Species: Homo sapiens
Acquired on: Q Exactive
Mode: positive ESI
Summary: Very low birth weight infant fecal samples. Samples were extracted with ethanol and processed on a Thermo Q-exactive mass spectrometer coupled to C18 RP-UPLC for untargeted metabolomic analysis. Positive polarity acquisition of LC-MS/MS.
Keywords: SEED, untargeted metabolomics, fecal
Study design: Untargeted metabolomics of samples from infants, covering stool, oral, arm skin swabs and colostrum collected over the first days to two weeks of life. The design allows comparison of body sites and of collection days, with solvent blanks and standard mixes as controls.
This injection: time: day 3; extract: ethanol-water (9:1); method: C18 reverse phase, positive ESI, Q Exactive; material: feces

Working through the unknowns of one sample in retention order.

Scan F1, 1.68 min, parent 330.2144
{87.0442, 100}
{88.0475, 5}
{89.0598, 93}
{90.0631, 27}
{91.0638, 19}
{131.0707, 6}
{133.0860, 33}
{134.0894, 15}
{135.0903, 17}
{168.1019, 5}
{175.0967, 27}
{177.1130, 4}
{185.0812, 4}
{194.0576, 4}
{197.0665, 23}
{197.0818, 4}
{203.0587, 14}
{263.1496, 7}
Ion formula probably C13H32NO8+. Another ion of the same compound would help confirm this.
Assigned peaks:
- 87.0442 C4H7O2+
- 89.0598 C4H9O2+
- 131.0707 C6H11O3+
- 133.0860 C6H13O3+
- 168.1019 C9H14NO2+
- 175.0967 C8H15O4+
- 177.1130 C8H17O4+
- 263.1496 C12H23O6+ (loss of CH9NO2)

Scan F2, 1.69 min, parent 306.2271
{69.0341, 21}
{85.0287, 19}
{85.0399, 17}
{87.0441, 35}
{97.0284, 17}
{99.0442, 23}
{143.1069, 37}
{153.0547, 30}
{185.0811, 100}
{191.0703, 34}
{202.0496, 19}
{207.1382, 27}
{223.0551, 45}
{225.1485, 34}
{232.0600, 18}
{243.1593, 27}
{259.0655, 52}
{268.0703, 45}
Ion formula probably C15H32NO5+. This scan alone may not settle the call.
Assigned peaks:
- 69.0341 C4H5O+
- 85.0287 C4H5O2+
- 87.0441 C4H7O2+
- 97.0284 C5H5O2+
- 99.0442 C5H7O2+
- 143.1069 C8H15O2+
- 153.0547 C8H9O3+
- 207.1382 C13H19O2+ (loss of C2H13NO3)
- 225.1485 C13H21O3+ (loss of C2H11NO2)
- 243.1593 C13H23O4+ (loss of C2H9NO)

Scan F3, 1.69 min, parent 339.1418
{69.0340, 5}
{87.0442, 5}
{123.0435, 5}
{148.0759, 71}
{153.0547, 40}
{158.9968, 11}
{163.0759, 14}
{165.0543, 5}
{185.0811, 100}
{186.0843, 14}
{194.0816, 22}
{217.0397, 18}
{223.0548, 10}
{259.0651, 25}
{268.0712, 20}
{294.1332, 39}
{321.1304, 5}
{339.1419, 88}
Ion formula probably C15H24NaO7+. This scan alone may not settle the call.

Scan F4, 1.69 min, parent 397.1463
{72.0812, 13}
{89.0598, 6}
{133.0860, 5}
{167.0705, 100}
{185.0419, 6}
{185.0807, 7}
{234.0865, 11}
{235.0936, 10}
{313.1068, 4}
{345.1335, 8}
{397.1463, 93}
Tentatively Dihydrosyringin, COc1cc(CCCO)cc(OC)c1OC1OC(CO)C(O)C(O)C1O or a related isomer (C17H26O9, [M+Na]+).
Assigned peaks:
- 89.0598 C4H9O2+
- 133.0860 C6H13O3+
- 167.0705 C9H11O3+
- 185.0419 C6H10NaO5+
- 185.0807 C9H13O4+
- 234.0865 C11H15NaO4+•
- 235.0936 C11H16NaO4+
- 397.1463 C17H26NaO9+ precursor
Chance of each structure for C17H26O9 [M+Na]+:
- Dihydrosyringin, COc1cc(CCCO)cc(OC)c1OC1OC(CO)C(O)C(O)C1O (41%)
- something else (59%)

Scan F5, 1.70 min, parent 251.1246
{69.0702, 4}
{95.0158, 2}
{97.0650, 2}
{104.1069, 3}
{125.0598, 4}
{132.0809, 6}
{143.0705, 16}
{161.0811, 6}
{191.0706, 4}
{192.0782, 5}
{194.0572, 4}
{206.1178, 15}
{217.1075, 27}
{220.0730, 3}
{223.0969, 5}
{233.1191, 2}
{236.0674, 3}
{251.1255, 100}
Ion formula probably C12H20NaO4+. This scan alone may not settle the call.

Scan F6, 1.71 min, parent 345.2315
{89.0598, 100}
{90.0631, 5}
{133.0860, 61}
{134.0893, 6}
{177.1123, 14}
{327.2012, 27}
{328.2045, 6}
Likely heptaethylene glycol, OCCOCCOCCOCCOCCOCCOCCO (C14H30O8, [M+NH4]+). The selected precursor is its M+1 isotope peak.

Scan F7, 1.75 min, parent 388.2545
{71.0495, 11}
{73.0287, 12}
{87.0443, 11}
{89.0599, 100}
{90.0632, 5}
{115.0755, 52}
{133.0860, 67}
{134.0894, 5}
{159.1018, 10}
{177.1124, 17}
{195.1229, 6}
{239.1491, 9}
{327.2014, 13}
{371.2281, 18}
Tentatively Octaethylene glycol, OCCOCCOCCOCCOCCOCCOCCOCCO (C16H34O9, [M+NH4]+). Class: Organooxygen compounds.
Assigned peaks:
- 71.0495 C4H7O+
- 73.0287 C3H5O2+
- 87.0443 C4H7O2+
- 89.0599 C4H9O2+
- 115.0755 C6H11O2+
- 133.0860 C6H13O3+
- 159.1018 C8H15O3+
- 177.1124 C8H17O4+
- 195.1229 C8H19O5+
- 239.1491 C10H23O6+
- 327.2014 C14H31O8+ (loss of C2H7NO)
- 371.2281 C16H35O9+ (loss of NH3)
Chance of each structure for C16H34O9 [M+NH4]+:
- Octaethylene glycol, OCCOCCOCCOCCOCCOCCOCCOCCO (62%)
- something else (38%)

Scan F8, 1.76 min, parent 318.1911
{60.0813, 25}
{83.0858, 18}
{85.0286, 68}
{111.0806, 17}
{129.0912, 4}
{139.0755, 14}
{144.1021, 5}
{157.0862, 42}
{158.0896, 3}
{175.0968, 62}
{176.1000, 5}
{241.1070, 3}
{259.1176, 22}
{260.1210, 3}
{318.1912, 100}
A weak lead: CAR 8:1;O2, C15H27NO6, [M+H]+.
Assigned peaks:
- 60.0813 C3H10N+
- 83.0858 C6H11+
- 85.0286 C4H5O2+
- 111.0806 C7H11O+
- 129.0912 C7H13O2+
- 139.0755 C8H11O2+
- 144.1021 C7H14NO2+
- 157.0862 C8H13O3+
- 175.0968 C8H15O4+
- 241.1070 C12H17O5+ (loss of C3H11NO)
- 259.1176 C12H19O6+ (loss of C3H9N)
- 318.1912 C15H28NO6+ precursor

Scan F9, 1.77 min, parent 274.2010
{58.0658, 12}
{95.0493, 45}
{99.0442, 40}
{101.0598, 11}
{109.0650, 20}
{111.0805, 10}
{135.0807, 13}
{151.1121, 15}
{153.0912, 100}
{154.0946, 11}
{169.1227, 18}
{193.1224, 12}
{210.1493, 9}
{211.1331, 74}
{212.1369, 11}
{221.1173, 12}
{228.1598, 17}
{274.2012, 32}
Ion formula probably C14H28NO4+.
Assigned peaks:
- 95.0493 C6H7O+
- 99.0442 C5H7O2+
- 101.0598 C5H9O2+
- 109.0650 C7H9O+
- 111.0805 C7H11O+
- 135.0807 C9H11O+
- 169.1227 C10H17O2+
- 193.1224 C12H17O2+ (loss of C2H11NO2)
- 210.1493 C12H20NO2+ (loss of C2H8O2)
- 211.1331 C12H19O3+ (loss of C2H9NO)
- 228.1598 C12H22NO3+ (loss of C2H6O)
- 274.2012 C14H28NO4+ precursor

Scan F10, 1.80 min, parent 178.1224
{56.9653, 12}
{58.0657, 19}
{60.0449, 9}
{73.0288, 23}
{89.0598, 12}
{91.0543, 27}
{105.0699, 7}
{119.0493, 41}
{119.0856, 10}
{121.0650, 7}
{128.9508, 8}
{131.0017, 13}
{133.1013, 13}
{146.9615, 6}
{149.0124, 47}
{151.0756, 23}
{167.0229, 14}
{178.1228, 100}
Ion formula probably C11H16NO+.

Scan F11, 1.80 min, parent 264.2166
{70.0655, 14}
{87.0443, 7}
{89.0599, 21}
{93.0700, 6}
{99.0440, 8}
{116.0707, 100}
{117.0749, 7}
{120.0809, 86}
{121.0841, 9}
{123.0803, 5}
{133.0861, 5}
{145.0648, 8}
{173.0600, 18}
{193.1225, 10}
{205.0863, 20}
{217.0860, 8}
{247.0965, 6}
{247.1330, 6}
Ion formula probably C13H30NO4+. This scan alone may not settle the call.
Assigned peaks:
- 87.0443 C4H7O2+
- 89.0599 C4H9O2+
- 93.0700 C7H9+
- 99.0440 C5H7O2+
- 123.0803 C8H11O+
- 133.0861 C6H13O3+

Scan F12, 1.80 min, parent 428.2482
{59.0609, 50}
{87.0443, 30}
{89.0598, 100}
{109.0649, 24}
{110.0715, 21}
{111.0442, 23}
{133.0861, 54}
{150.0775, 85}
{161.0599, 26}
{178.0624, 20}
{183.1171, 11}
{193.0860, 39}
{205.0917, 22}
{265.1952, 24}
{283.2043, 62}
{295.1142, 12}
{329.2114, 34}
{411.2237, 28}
Likely formula C18H34O10 ([M+NH4]+, ion C18H38NO10+). This scan alone may not settle the call.
Assigned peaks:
- 87.0443 C4H7O2+
- 89.0598 C4H9O2+
- 109.0649 C7H9O+
- 111.0442 C6H7O2+
- 133.0861 C6H13O3+
- 161.0599 C10H9O2+
- 178.0624 C10H10O3+•
- 183.1171 C14H15+
- 193.0860 C11H13O3+
- 411.2237 C18H35O10+ (loss of NH3)
Chance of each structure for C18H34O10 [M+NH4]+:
- OCCOCCOCCOC1COC2C(OCCOCCOCCO)COC12 (in silico) (12%)
- something else (88%)

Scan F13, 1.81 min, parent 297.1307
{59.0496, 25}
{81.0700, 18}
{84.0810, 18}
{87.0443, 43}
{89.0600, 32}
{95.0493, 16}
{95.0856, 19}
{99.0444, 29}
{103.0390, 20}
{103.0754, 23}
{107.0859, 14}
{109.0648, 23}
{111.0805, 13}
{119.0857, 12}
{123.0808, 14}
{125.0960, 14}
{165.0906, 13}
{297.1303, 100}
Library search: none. No formula scored well. Small ions: 123.0808 C8H11O+, 119.0857 C9H11+, 107.0859 C8H11+, 103.0390 C4H7O3+, 99.0444 C5H7O2+, 95.0856 C7H11+, 89.0600 C4H9O2+, 87.0443 C4H7O2+, 84.0810 C5H10N+, 81.0700 C6H9+, 59.0496 C3H7O+.

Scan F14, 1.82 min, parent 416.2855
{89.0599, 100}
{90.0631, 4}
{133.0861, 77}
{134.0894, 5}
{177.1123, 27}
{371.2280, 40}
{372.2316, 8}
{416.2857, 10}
Likely formula C18H38O9 ([M+NH4]+, ion C18H42NO9+). Class: Organooxygen compounds.
Assigned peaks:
- 89.0599 C4H9O2+
- 133.0861 C6H13O3+
- 177.1123 C8H17O4+
- 371.2280 C16H35O9+ (loss of C2H7N)
- 416.2857 C18H42NO9+ precursor
Chance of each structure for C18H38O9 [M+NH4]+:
- 3,6,9,12,15,18,21,24-octaoxahexacosan-1-ol, CCOCCOCCOCCOCCOCCOCCOCCOCCO (41%)
- something else (59%)

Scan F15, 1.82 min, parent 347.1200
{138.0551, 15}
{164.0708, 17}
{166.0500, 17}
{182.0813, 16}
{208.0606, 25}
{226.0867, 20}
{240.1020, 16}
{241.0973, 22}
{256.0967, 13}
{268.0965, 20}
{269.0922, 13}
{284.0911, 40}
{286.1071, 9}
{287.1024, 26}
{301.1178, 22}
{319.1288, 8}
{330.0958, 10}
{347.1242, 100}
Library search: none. Formula candidates: C15H20N2NaO6+ (79% of fragment height).

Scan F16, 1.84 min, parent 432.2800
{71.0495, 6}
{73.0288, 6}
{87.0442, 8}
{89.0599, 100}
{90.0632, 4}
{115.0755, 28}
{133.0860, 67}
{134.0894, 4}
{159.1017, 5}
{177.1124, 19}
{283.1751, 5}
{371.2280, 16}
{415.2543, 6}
Likely Nonaethylene glycol, OCCOCCOCCOCCOCCOCCOCCOCCOCCO (C18H38O10, [M+NH4]+).
Assigned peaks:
- 71.0495 C4H7O+
- 73.0288 C3H5O2+
- 87.0442 C4H7O2+
- 89.0599 C4H9O2+ from *CCOCCO
- 115.0755 C6H11O2+
- 133.0860 C6H13O3+ from *CCOCCOCCO
- 159.1017 C8H15O3+
- 177.1124 C8H17O4+ from *CCOCCOCCOCCO
- 283.1751 C12H27O7+ from *OCCOCCOCCOCCOCCOCCO
- 371.2280 C16H35O9+ from *OCCOCCOCCOCCOCCOCCOCCOCCO
- 415.2543 C18H39O10+ (loss of NH3)
Chance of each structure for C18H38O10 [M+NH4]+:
- Nonaethylene glycol, OCCOCCOCCOCCOCCOCCOCCOCCOCCO (85%)
- something else (15%)

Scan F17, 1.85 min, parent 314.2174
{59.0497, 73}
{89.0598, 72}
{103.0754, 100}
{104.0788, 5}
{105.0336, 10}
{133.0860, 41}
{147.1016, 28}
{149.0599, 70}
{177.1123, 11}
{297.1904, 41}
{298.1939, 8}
Likely hexaethylene glycol monomethyl ether, COCCOCCOCCOCCOCCOCCO (C13H28O7, [M+NH4]+). Class: Organooxygen compounds.
Assigned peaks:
- 59.0497 C3H7O+
- 89.0598 C4H9O2+
- 103.0754 C5H11O2+ from *CCOCCOC
- 105.0336 C7H5O+
- 133.0860 C6H13O3+
- 147.1016 C7H15O3+ from *CCOCCOCCOC
- 149.0599 C9H9O2+
- 297.1904 C13H29O7+ (loss of NH3)
Chance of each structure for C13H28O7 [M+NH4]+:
- hexaethylene glycol monomethyl ether, COCCOCCOCCOCCOCCOCCO (77%)
- something else (23%)

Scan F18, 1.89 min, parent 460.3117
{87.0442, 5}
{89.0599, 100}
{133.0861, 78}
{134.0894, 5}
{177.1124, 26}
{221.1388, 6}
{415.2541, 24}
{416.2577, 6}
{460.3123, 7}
Tentatively PEG-10EO, CCOCCOCCOCCOCCOCCOCCOCCOCCOCCO (C20H42O10, [M+NH4]+).
Assigned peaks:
- 87.0442 C4H7O2+
- 89.0599 C4H9O2+
- 133.0861 C6H13O3+
- 177.1124 C8H17O4+
- 221.1388 C10H21O5+
- 415.2541 C18H39O10+ (loss of C2H7N)
- 460.3123 C20H46NO10+ precursor
Chance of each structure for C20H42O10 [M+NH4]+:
- PEG-10EO, CCOCCOCCOCCOCCOCCOCCOCCOCCOCCO (55%)
- something else (45%)

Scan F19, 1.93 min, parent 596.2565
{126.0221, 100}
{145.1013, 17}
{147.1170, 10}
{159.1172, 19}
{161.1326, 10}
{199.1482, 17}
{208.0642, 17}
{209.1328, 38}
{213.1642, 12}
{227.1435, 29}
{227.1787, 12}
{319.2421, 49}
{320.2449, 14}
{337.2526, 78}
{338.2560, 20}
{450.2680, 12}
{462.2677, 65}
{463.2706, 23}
Tentatively 3-Sulfocholyltaurine, CC(CCC(=O)NCCS(=O)(=O)O)C1CCC2C3C(O)CC4CC(OS(=O)(=O)O)CCC4(C)C3CC(O)C12C or a related isomer (C26H45NO10S2, [M+H]+).
Assigned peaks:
- 126.0221 C2H8NO3S+
- 145.1013 C11H13+
- 147.1170 C11H15+
- 159.1172 C12H15+
- 161.1326 C12H17+
- 199.1482 C15H19+
- 208.0642 C7H14NO4S+
- 209.1328 C16H17+
- 213.1642 C16H21+
- 227.1435 C16H19O+
- 227.1787 C17H23+
- 319.2421 C24H31+
- 337.2526 C24H33O+
- 462.2677 C22H40NO9+
Chance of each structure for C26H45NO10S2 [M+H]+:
- 3-Sulfocholyltaurine, CC(CCC(=O)NCCS(=O)(=O)O)C1CCC2C3C(O)CC4CC(OS(=O)(=O)O)CCC4(C)C3CC(O)C12C (40%)
- CC(CCC(=O)NCCS(=O)(=O)O)C1CCC2C3C(OS(=O)(=O)O)CC4CC(O)CCC4(C)C3CC(O)C12C (13%)
- CC(CCC(=O)NCCS(=O)(=O)O)C1CCC2C3C(OS(=O)(=O)O)C(O)C4CC(O)CCC4(C)C3CCC12C (6%)
- something else (41%)

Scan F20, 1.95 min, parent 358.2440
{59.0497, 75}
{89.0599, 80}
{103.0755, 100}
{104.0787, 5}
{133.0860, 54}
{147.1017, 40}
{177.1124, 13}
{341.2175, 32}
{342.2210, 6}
Likely COCCOCCOCCOCCOCCOCCOCCO (C15H32O8, [M+NH4]+).
Assigned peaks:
- 59.0497 C3H7O+
- 89.0599 C4H9O2+
- 103.0755 C5H11O2+ from *CCOCCOC
- 133.0860 C6H13O3+
- 147.1017 C7H15O3+ from *CCOCCOCCOC
- 177.1124 C8H17O4+
- 341.2175 C15H33O8+ (loss of NH3)
Chance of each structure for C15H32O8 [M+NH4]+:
- COCCOCCOCCOCCOCCOCCOCCO (75%)
- something else (25%)

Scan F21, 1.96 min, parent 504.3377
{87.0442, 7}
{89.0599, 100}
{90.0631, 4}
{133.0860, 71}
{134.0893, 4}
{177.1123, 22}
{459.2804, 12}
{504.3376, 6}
Tentatively CCOCCOCCOCCOCCOCCOCCOCCOCCOCCOCCO (C22H46O11, [M+NH4]+).
Assigned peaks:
- 87.0442 C4H7O2+
- 89.0599 C4H9O2+
- 133.0860 C6H13O3+
- 177.1123 C8H17O4+
- 459.2804 C20H43O11+ (loss of C2H7N)
- 504.3376 C22H50NO11+ precursor
Chance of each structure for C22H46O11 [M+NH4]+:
- CCOCCOCCOCCOCCOCCOCCOCCOCCOCCOCCO (64%)
- OCCOCCOCCOCCOCCCCOCCOCCOCCOCCOCCO (3%)
- something else (33%)

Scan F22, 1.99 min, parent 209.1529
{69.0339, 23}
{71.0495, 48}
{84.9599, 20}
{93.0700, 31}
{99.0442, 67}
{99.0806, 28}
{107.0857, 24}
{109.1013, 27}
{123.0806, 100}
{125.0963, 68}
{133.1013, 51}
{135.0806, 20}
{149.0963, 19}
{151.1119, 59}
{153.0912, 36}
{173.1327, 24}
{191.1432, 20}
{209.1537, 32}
Likely formula C13H20O2 ([M+H]+, ion C13H21O2+).
Assigned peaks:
- 69.0339 C4H5O+
- 71.0495 C4H7O+
- 93.0700 C7H9+
- 99.0442 C5H7O2+
- 99.0806 C6H11O+
- 107.0857 C8H11+
- 109.1013 C8H13+
- 123.0806 C8H11O+ (loss of C5H10O)
- 125.0963 C8H13O+ (loss of C5H8O)
- 133.1013 C10H13+ (loss of C3H8O2)
- 135.0806 C9H11O+ (loss of C4H10O)
- 149.0963 C10H13O+ (loss of C3H8O)
- 151.1119 C10H15O+ (loss of C3H6O)
- 153.0912 C9H13O2+ (loss of C4H8)
- 173.1327 C13H17+ (loss of 2 H2O)
- 191.1432 C13H19O+ (loss of H2O)
- 209.1537 C13H21O2+ precursor
Chance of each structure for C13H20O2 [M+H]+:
- CC(=O)C=CC12OC1(C)CCCC2(C)C (13%)
- 3,5,5-trimethyl-4-(3-oxobutyl)cyclohex-2-en-1-one, CC(=O)CCC1C(C)=CC(=O)CC1(C)C (9%)
- something else (78%)

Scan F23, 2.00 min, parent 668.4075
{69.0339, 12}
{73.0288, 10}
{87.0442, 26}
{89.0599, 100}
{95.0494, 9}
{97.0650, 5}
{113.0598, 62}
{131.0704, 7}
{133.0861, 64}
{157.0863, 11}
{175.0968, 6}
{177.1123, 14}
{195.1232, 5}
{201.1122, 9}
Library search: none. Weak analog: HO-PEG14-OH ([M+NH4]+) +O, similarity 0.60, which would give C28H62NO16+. No formula scored well. Small ions: 157.0863 C8H13O3+, 97.0650 C6H9O+, 95.0494 C6H7O+, 89.0599 C4H9O2+, 87.0442 C4H7O2+, 73.0288 C3H5O2+, 69.0339 C4H5O+.

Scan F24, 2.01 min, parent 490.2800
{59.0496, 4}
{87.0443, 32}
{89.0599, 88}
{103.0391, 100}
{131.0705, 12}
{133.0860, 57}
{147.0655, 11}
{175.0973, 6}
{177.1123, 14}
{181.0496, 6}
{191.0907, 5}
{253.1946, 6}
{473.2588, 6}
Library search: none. Formula candidates: C27H40NO7+ (86% of fragment height). Under C27H40NO7+: peaks explained: 253.1946 C19H25+, 191.0907 C8H15O5+, 181.0496 C9H9O4+, 175.0973 C8H15O4+, 147.0655 C6H11O4+, 131.0705 C6H11O3+, 103.0391 C4H7O3+, 87.0443 C4H7O2+, 59.0496 C3H7O+.

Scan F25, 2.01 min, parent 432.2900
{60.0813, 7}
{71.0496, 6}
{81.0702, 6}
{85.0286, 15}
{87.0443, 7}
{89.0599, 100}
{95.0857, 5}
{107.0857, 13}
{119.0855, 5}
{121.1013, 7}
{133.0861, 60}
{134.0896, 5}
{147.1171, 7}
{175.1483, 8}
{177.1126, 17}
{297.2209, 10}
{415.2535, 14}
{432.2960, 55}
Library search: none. No formula scored well. Small ions: 147.1171 C11H15+, 121.1013 C9H13+, 119.0855 C9H11+, 107.0857 C8H11+, 95.0857 C7H11+, 89.0599 C4H9O2+, 87.0443 C4H7O2+, 85.0286 C4H5O2+, 81.0702 C6H9+, 71.0496 C4H7O+, 60.0813 C3H10N+.
